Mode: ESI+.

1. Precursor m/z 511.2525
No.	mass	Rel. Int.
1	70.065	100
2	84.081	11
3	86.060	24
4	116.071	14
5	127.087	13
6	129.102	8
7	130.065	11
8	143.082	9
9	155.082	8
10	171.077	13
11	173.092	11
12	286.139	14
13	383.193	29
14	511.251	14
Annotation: Formula candidates: C25H36N4NaO6+, score 0.08. Low-mass fragments fit 173.092 C7H13N2O3+, 171.077 C7H11N2O3+, 155.082 C7H11N2O2+, 143.082 C6H11N2O2+, 130.065 C9H8N+, 129.102 C6H13N2O+, 127.087 C6H11N2O+, 116.071 C5H10NO2+, 86.060 C4H8NO+, 84.081 C5H10N+, 70.065 C4H8N+. Commonly read as 70.065 (proline immonium), though other structures fit. RT 7.3 min.

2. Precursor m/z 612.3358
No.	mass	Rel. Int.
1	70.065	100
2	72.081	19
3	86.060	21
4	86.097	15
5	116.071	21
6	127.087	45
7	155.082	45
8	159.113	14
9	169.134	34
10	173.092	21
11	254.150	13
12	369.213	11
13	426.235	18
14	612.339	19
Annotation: Low-mass fragments fit 173.092 C7H13N2O3+, 169.134 C9H17N2O+, 159.113 C7H15N2O2+, 155.082 C7H11N2O2+, 127.087 C6H11N2O+, 116.071 C5H10NO2+, 86.097 C5H12N+, 86.060 C4H8NO+, 72.081 C4H10N+, 70.065 C4H8N+. Commonly read as 86.097 (leucine or isoleucine immonium), 70.065 (proline immonium), though other structures fit. RT 7.8 min.

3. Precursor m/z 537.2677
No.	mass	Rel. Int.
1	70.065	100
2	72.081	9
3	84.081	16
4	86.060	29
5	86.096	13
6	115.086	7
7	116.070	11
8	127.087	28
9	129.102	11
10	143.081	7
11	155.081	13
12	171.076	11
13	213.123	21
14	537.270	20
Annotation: Low-mass fragments fit 171.076 C7H11N2O3+, 155.081 C7H11N2O2+, 143.081 C6H11N2O2+, 129.102 C6H13N2O+, 127.087 C6H11N2O+, 116.070 C5H10NO2+, 115.086 C5H11N2O+, 86.096 C5H12N+, 86.060 C4H8NO+, 84.081 C5H10N+, 72.081 C4H10N+, 70.065 C4H8N+. Commonly read as 84.081 (lysine or pipecolate immonium), 70.065 (proline immonium), though other structures fit. RT 7.4 min.

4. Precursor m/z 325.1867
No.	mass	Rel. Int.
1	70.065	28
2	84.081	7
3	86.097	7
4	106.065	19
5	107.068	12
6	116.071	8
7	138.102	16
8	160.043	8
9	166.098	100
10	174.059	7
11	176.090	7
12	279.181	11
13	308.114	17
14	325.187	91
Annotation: Ion formula probably C15H25N4O4+. RT 7.8 min.
Annotated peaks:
70.065: C4H8N+
84.081: C5H10N+
86.097: C5H12N+
106.065: C7H8N+
116.071: C5H10NO2+
138.102: C7H12N3+ loss of C8H13NO4
166.098: C8H12N3O+ loss of C7H13NO3
279.181: C14H23N4O2+ loss of CH2O2
325.187: C15H25N4O4+ precursor

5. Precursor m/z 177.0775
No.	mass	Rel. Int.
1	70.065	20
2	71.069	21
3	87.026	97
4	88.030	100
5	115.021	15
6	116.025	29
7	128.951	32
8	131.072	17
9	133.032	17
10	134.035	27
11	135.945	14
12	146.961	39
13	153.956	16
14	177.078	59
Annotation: Tentatively 2,5,5-trimethylthiazolidine-4-carboxylic acid, CC1NC(C(=O)O)C(C)(C)S1 (C7H13NO2S, [M+H]+). Likely class: Carboxylic acids and derivatives. What was isolated is the M+1 isotope of that ion. RT 6.5 min.

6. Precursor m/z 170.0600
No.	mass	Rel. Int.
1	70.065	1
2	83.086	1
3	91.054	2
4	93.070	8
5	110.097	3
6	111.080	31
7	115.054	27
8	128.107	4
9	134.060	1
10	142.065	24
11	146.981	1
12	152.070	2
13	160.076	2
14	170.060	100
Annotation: C11H8NO+; most likely C11H7NO as [M+H]+. No structure assigned. RT 7.5 min.
Annotated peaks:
115.054: C9H7+ loss of C2HNO
142.065: C10H8N+ loss of CO
170.060: C11H8NO+ precursor

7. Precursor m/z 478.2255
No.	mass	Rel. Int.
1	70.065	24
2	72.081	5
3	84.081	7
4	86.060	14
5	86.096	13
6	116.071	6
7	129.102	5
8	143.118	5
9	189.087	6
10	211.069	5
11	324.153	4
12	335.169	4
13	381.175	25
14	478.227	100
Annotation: Low-mass fragments fit 143.118 C7H15N2O+, 129.102 C6H13N2O+, 116.071 C5H10NO2+, 86.096 C5H12N+, 86.060 C4H8NO+, 84.081 C5H10N+, 72.081 C4H10N+, 70.065 C4H8N+. Commonly read as 86.096 (leucine or isoleucine immonium), 84.081 (lysine or pipecolate immonium), 70.065 (proline immonium), though other structures fit. RT 7.6 min.

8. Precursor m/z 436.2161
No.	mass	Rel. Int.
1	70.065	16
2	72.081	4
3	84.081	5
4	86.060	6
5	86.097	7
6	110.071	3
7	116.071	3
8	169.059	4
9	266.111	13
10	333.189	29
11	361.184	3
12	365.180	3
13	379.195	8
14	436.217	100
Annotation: Ion formula probably C18H31N5NaO6+. RT 7.5 min.
Annotated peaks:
70.065: C4H8N+
72.081: C4H10N+
84.081: C5H10N+
86.060: C4H8NO+
86.097: C5H12N+
110.071: C5H8N3+
116.071: C5H10NO2+
169.059: C5H10N2NaO3+
266.111: C10H17N3NaO4+ loss of C8H14N2O2
333.189: C15H26N4NaO3+ loss of C3H5NO3
361.184: C16H26N4NaO4+ loss of C2H5NO2
365.180: C15H26N4NaO5+ loss of C3H5NO
379.195: C16H28N4NaO5+ loss of C2H3NO
436.217: C18H31N5NaO6+ precursor

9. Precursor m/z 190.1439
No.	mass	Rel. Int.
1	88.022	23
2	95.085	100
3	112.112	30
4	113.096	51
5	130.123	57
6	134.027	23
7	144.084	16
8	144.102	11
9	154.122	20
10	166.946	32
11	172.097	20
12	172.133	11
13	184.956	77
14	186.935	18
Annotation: C9H20NO3+; most likely C9H19NO3 as [M+H]+. No structure assigned. RT 7.2 min.
Annotated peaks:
95.085: C7H11+ loss of C2H9NO3
112.112: C7H14N+ loss of C2H6O3
113.096: C7H13O+ loss of C2H7NO2
130.123: C7H16NO+ loss of C2H4O2
144.102: C7H14NO2+ loss of C2H6O
154.122: C9H16NO+ loss of 2 H2O
172.133: C9H18NO2+ loss of H2O

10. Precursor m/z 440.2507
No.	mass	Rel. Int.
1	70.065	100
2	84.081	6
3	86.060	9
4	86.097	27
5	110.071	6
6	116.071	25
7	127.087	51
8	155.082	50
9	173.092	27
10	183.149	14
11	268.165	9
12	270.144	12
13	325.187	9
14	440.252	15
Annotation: [M+H]+ of C20H33N5O6; a weak lead is CC(C)CC(NC(=O)C1CCCN1C(=O)CN)C(=O)NCC(=O)N1CCCC1C(=O)O or something close to it. Likely class: Polypeptides. RT 7.7 min.
Annotated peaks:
70.065: C4H8N+
84.081: C5H10N+
86.060: C4H8NO+
86.097: C5H12N+
110.071: C5H8N3+
116.071: C5H10NO2+
127.087: C6H11N2O+
155.082: C7H11N2O2+
173.092: C7H13N2O3+
183.149: C10H19N2O+
268.165: C13H22N3O3+ loss of C7H12N2O3
270.144: C12H20N3O4+ loss of C8H14N2O2
325.187: C15H25N4O4+ loss of C5H9NO2
440.252: C20H34N5O6+ precursor
Ranked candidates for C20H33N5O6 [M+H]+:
0.50 CC(C)CC(NC(=O)C1CCCN1C(=O)CN)C(=O)NCC(=O)N1CCCC1C(=O)O
0.14 CCC(C)C(NC(=O)C1CCCN1C(=O)CN)C(=O)NCC(=O)N1CCCC1C(=O)O
0.36 something else

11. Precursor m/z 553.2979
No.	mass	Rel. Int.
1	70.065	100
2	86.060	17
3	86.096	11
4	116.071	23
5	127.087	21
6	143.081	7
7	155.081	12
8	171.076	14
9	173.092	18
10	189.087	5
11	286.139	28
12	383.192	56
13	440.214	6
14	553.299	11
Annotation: Formula candidates: C25H41N6O8+, score 0.37. Low-mass fragments fit 173.092 C7H13N2O3+, 171.076 C7H11N2O3+, 155.081 C7H11N2O2+, 143.081 C6H11N2O2+, 127.087 C6H11N2O+, 116.071 C5H10NO2+, 86.096 C5H12N+, 86.060 C4H8NO+, 70.065 C4H8N+. Commonly read as 70.065 (proline immonium), though other structures fit. RT 7.5 min.

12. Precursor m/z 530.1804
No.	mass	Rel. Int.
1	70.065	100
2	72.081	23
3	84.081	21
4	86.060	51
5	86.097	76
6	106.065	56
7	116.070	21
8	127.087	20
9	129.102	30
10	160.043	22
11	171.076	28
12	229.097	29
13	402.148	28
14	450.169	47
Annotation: C22H32N3O10S+; most likely C22H31N3O10S as [M+H]+. No structure assigned. This scan alone may not settle the call. RT 7.8 min.
Annotated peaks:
70.065: C4H8N+
72.081: C4H10N+
84.081: C5H10N+
86.060: C4H8NO+
86.097: C5H12N+
106.065: C7H8N+
116.070: C5H10NO2+
127.087: C6H11N2O+
129.102: C6H13N2O+
160.043: C6H10NO2S+
171.076: C7H11N2O3+
229.097: C13H13N2O2+
402.148: C20H24N3O4S+ loss of C2H8O6
450.169: C21H28N3O6S+ loss of CH4O4
Ranked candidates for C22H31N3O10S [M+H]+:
0.12 CC1(C)SC(C(NC(=O)C(N)c2ccccc2)C(=O)OC2OC(CO)C(O)C(O)C2O)NC1C(=O)O (in silico)
0.88 something else

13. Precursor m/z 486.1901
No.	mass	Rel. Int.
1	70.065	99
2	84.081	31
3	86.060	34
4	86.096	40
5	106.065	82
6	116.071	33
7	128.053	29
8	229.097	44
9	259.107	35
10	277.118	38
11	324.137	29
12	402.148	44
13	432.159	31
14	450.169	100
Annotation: Formula candidates: C21H32N3O8S+, score 0.68. If right, neutral C21H31N3O8S, [M+H]+. If C21H32N3O8S+: fragments: 450.169 C21H28N3O6S+, 432.159 C21H26N3O5S+, 402.148 C20H24N3O4S+, 324.137 C15H22N3O3S+, 277.118 C14H17N2O4+, 259.107 C14H15N2O3+, 229.097 C13H13N2O2+, 128.053 C6H10NS+, 116.071 C5H10NO2+, 106.065 C7H8N+, 86.096 C5H12N+, 86.060 C4H8NO+, 84.081 C5H10N+, 70.065 C4H8N+. Losses from the precursor: 2 H2O to 450.169, 3 H2O to 432.159, C6H10O5 to 324.137. RT 7.6 min.

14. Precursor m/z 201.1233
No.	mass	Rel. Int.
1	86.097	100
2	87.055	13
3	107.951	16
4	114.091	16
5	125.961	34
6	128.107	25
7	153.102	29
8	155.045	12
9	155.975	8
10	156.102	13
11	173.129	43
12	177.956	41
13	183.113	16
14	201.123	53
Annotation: C9H17N2O3+; most likely C9H16N2O3 as [M+H]+. No structure assigned. RT 6.2 min.
Annotated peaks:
86.097: C5H12N+ loss of C4H5NO3
87.055: C3H7N2O+ loss of C6H10O2
114.091: C6H12NO+ loss of C3H5NO2
128.107: C7H14NO+ loss of C2H3NO2
153.102: C8H13N2O+ loss of CH4O2
156.102: C8H14NO2+ loss of CH3NO
173.129: C8H17N2O2+ loss of CO
183.113: C9H15N2O2+ loss of H2O
201.123: C9H17N2O3+ precursor
Ranked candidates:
0.41 CC(C)CC1N=C(O)C(CO)N=C1O as [M+H]+
0.08 Serylleucine, CC(C)CC(NC(=O)C(N)CO)C(=O)O as [M+H-H2O]+
0.03 Cyclo-(Ile-Ser), CCC(C)C1NC(=O)C(CO)NC1=O as [M+H]+
0.48 something else

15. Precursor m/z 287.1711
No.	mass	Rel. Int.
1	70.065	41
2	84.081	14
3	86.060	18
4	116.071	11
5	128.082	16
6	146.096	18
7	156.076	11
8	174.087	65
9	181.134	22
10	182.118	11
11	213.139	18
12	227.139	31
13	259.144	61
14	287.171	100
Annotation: C12H23N4O4+; most likely C12H22N4O4 as [M+H]+. No structure assigned. Likely class: Carboxylic acids and derivatives. This scan alone may not settle the call. RT 7.9 min.
Annotated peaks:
70.065: C4H8N+
84.081: C5H10N+
86.060: C4H8NO+
116.071: C5H10NO2+ loss of C7H13N3O2
128.082: C5H10N3O+ loss of C7H13NO3
146.096: C10H12N+ loss of C2H11N3O4
156.076: C6H10N3O2+ loss of C6H13NO2
174.087: C6H12N3O3+ loss of C6H11NO
181.134: C10H17N2O+ loss of C2H6N2O3
182.118: C10H16NO2+ loss of C2H7N3O2
227.139: C11H19N2O3+ loss of CH4N2O
287.171: C12H23N4O4+ precursor

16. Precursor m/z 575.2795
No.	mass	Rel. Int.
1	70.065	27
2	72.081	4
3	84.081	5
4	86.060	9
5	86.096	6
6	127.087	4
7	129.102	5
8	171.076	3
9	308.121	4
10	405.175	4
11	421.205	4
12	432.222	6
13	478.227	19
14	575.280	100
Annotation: Formula candidates: C26H43N2O12+, score 0.11; C25H40N6NaO8+, score 0.09. Low-mass fragments fit 171.076 C7H11N2O3+, 129.102 C6H13N2O+, 127.087 C6H11N2O+, 86.096 C5H12N+, 86.060 C4H8NO+, 84.081 C5H10N+, 72.081 C4H10N+, 70.065 C4H8N+. Commonly read as 86.096 (leucine or isoleucine immonium), 84.081 (lysine or pipecolate immonium), 70.065 (proline immonium), though other structures fit. RT 7.5 min.

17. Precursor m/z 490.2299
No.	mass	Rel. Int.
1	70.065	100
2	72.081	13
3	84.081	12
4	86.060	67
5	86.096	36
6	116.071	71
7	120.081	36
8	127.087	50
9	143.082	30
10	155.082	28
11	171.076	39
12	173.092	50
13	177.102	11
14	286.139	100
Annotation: [M+H]+ of C23H31N5O7; a weak lead is Gly-Phe-Hyp-Gly-Pro, NCC(=O)NC(Cc1ccccc1)C(=O)N1CC(O)CC1C(=O)NCC(=O)N1CCCC1C(=O)O or something close to it. Likely class: Carboxylic acids and derivatives. RT 7.8 min.
Annotated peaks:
70.065: C4H8N+
72.081: C4H10N+
84.081: C5H10N+
86.060: C4H8NO+
86.096: C5H12N+
116.071: C5H10NO2+
120.081: C8H10N+
127.087: C6H11N2O+
143.082: C6H11N2O2+
155.082: C7H11N2O2+
171.076: C7H11N2O3+
173.092: C7H13N2O3+
177.102: C10H13N2O+
286.139: C12H20N3O5+
Ranked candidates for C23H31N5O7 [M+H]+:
0.61 Gly-Phe-Hyp-Gly-Pro, NCC(=O)NC(Cc1ccccc1)C(=O)N1CC(O)CC1C(=O)NCC(=O)N1CCCC1C(=O)O
0.39 something else

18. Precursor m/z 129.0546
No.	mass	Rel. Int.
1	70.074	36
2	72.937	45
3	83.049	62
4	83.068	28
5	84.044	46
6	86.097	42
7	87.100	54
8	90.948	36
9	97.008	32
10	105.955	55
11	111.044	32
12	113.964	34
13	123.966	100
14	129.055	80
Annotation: Losses from the precursor: H2O to 111.044, CH2O2 to 83.049. Low-mass fragments fit 111.044 C6H7O2+, 84.044 C4H6NO+, 83.049 C5H7O+. Commonly read as 84.044 (glutamate or glutamine fragment), though other structures fit. RT 6.8 min.

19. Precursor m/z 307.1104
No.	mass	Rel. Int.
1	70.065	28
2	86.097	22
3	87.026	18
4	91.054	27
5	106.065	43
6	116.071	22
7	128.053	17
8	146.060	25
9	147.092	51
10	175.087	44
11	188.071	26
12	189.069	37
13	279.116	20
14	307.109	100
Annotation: Formula candidates: C15H19N2O3S+, score 0.90. If right, neutral C15H18N2O3S, [M+H]+. If C15H19N2O3S+: fragment formulas: 279.116 C14H19N2O2S+, 189.069 C7H13N2O2S+, 188.071 C11H10NO2+, 175.087 C10H11N2O+, 147.092 C9H11N2+, 146.060 C9H8NO+, 128.053 C6H10NS+, 116.071 C5H10NO2+, 106.065 C7H8N+, 91.054 C7H7+, 87.026 C4H7S+, 86.097 C5H12N+, 70.065 C4H8N+. Losses from the precursor: CO to 279.116. RT 7.6 min.

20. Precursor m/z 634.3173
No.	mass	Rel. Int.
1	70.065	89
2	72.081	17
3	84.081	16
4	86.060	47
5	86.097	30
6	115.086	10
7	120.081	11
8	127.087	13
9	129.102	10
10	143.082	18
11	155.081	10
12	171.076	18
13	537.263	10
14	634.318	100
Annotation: Low-mass fragments fit 171.076 C7H11N2O3+, 155.081 C7H11N2O2+, 143.082 C6H11N2O2+, 129.102 C6H13N2O+, 127.087 C6H11N2O+, 120.081 C8H10N+, 115.086 C5H11N2O+, 86.097 C5H12N+, 86.060 C4H8NO+, 84.081 C5H10N+, 72.081 C4H10N+, 70.065 C4H8N+. Commonly read as 86.097 (leucine or isoleucine immonium), 84.081 (lysine or pipecolate immonium), 70.065 (proline immonium), though other structures fit. RT 7.8 min.

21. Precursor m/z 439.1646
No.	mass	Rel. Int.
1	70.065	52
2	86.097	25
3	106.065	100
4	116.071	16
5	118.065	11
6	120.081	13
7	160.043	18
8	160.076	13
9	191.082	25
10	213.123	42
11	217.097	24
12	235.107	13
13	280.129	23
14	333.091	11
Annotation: C19H27N4O6S+; most likely C19H26N4O6S as [M+H]+. No structure assigned. RT 7.9 min.
Annotated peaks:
70.065: C4H8N+
86.097: C5H12N+
106.065: C7H8N+
116.071: C5H10NO2+
118.065: C8H8N+
120.081: C8H10N+
160.043: C6H10NO2S+
160.076: C10H10NO+
191.082: C10H11N2O2+
213.123: C10H17N2O3+
217.097: C12H13N2O2+
235.107: C12H15N2O3+
280.129: C13H18N3O4+ loss of C6H9NO2S
333.091: C16H17N2O4S+ loss of C3H10N2O2
Ranked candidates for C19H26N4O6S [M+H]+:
0.20 CC(NC(=O)C(NC(=O)C(N)c1ccccc1)C1NC(C(=O)O)C(C)(C)S1)C(=O)O (in silico)
0.80 something else

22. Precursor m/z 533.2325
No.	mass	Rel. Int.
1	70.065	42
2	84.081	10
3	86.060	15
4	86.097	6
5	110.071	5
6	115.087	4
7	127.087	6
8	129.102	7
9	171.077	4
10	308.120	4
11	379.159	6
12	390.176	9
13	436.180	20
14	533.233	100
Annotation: Low-mass fragments fit 171.077 C7H11N2O3+, 129.102 C6H13N2O+, 127.087 C6H11N2O+, 115.087 C5H11N2O+, 110.071 C5H8N3+, 86.097 C5H12N+, 86.060 C4H8NO+, 84.081 C5H10N+, 70.065 C4H8N+. Commonly read as 84.081 (lysine or pipecolate immonium), 70.065 (proline immonium), though other structures fit. RT 7.3 min.

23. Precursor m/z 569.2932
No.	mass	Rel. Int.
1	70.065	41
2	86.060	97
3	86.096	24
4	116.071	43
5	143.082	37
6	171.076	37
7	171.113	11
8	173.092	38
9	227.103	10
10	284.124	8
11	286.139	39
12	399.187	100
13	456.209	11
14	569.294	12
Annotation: Ion formula probably C25H41N6O9+. RT 7.5 min.
Annotated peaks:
70.065: C4H8N+
86.060: C4H8NO+
86.096: C5H12N+
116.071: C5H10NO2+
143.082: C6H11N2O2+
171.076: C7H11N2O3+
171.113: C8H15N2O2+
173.092: C7H13N2O3+
227.103: C10H15N2O4+
284.124: C12H18N3O5+
286.139: C12H20N3O5+
399.187: C17H27N4O7+ loss of C8H14N2O2
456.209: C19H30N5O8+ loss of C6H11NO
569.294: C25H41N6O9+ precursor

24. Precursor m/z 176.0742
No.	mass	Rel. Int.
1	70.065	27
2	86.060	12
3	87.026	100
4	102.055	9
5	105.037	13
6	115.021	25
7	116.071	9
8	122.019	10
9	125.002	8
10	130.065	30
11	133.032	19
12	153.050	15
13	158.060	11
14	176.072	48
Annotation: Tentatively 2,5,5-trimethylthiazolidine-4-carboxylic acid, CC1NC(C(=O)O)C(C)(C)S1 (C7H13NO2S, [M+H]+). Likely class: Carboxylic acids and derivatives. RT 6.8 min.
Annotated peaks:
70.065: C4H8N+ loss of C3H6O2S
86.060: C4H8NO+ loss of C3H6OS
87.026: C4H7S+ loss of C3H7NO2
102.055: C4H8NO2+ loss of C3H6S
105.037: C4H9OS+ loss of C3H5NO
115.021: C5H7OS+ loss of C2H7NO
116.071: C5H10NO2+ loss of C2H4S
133.032: C5H9O2S+ loss of C2H5N
176.072: C7H14NO2S+ precursor
Ranked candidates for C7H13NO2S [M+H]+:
0.63 2,5,5-trimethylthiazolidine-4-carboxylic acid, CC1NC(C(=O)O)C(C)(C)S1
0.04 5,6-dimethylthiomorpholine-3-carboxylic acid, CC1NC(C(=O)O)CSC1C
0.33 something else

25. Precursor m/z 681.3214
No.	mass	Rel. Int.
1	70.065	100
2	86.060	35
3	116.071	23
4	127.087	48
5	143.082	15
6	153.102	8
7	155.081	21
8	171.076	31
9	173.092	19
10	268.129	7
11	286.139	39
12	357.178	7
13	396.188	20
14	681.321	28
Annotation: Low-mass fragments fit 173.092 C7H13N2O3+, 171.076 C7H11N2O3+, 155.081 C7H11N2O2+, 153.102 C8H13N2O+, 143.082 C6H11N2O2+, 127.087 C6H11N2O+, 116.071 C5H10NO2+, 86.060 C4H8NO+, 70.065 C4H8N+. Commonly read as 70.065 (proline immonium), though other structures fit. RT 7.3 min.

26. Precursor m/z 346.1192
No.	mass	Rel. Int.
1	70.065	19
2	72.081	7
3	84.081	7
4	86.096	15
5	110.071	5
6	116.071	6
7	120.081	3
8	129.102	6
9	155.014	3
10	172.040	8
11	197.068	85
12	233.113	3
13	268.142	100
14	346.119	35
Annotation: Tentatively CC1(C)SC(CNC(=O)C(N)c2ccccc2)NC1C(=O)O (C15H21N3O3S, [M+Na]+). Likely class: Carboxylic acids and derivatives. Another ion of the same compound would help confirm this. RT 7.6 min.
Annotated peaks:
70.065: C4H8N+
72.081: C4H10N+
84.081: C5H10N+
86.096: C5H12N+
110.071: C5H8N3+
116.071: C5H10NO2+
129.102: C6H13N2O+
172.040: C5H11NNaO2S+ loss of C10H10N2O
197.068: C10H10N2NaO+ loss of C5H11NO2S
268.142: C14H19N3NaO+ loss of CH2O2S
346.119: C15H21N3NaO3S+ precursor

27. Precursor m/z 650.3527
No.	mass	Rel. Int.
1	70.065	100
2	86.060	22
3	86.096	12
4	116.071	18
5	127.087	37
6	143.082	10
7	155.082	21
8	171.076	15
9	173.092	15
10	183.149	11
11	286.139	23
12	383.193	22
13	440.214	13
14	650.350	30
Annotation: Low-mass fragments fit 173.092 C7H13N2O3+, 171.076 C7H11N2O3+, 155.082 C7H11N2O2+, 143.082 C6H11N2O2+, 127.087 C6H11N2O+, 116.071 C5H10NO2+, 86.096 C5H12N+, 86.060 C4H8NO+, 70.065 C4H8N+. Commonly read as 70.065 (proline immonium), though other structures fit. RT 7.7 min.

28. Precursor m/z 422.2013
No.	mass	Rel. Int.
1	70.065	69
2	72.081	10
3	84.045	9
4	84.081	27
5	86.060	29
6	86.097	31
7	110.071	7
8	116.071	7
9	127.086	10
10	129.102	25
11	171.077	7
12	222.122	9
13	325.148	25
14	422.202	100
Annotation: C17H29N5NaO6+; most likely C17H29N5O6 as [M+Na]+. No structure assigned. Likely class: Polypeptides. Another ion of the same compound would help confirm this. RT 7.3 min.
Annotated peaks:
70.065: C4H8N+
72.081: C4H10N+
84.045: C4H6NO+
84.081: C5H10N+
86.060: C4H8NO+
86.097: C5H12N+
110.071: C5H8N3+
116.071: C5H10NO2+
127.086: C6H11N2O+
129.102: C6H13N2O+
171.077: C7H11N2O3+
222.122: C9H17N3NaO2+
325.148: C12H22N4NaO5+ loss of C5H7NO
422.202: C17H29N5NaO6+ precursor

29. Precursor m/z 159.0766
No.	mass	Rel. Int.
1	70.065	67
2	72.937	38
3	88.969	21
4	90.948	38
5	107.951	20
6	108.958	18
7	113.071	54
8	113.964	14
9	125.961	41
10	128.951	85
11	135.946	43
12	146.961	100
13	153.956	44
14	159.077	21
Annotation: Likely inorganic or metal-containing ion. RT 6.1 min.

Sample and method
Sample origin: Penicillium
Acquired on: Q Exactive
Method: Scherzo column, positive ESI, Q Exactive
Extract: methanol-water (1:1)
Material: fungal Filtrate
Project: Tomato Endophyte Positive Mode
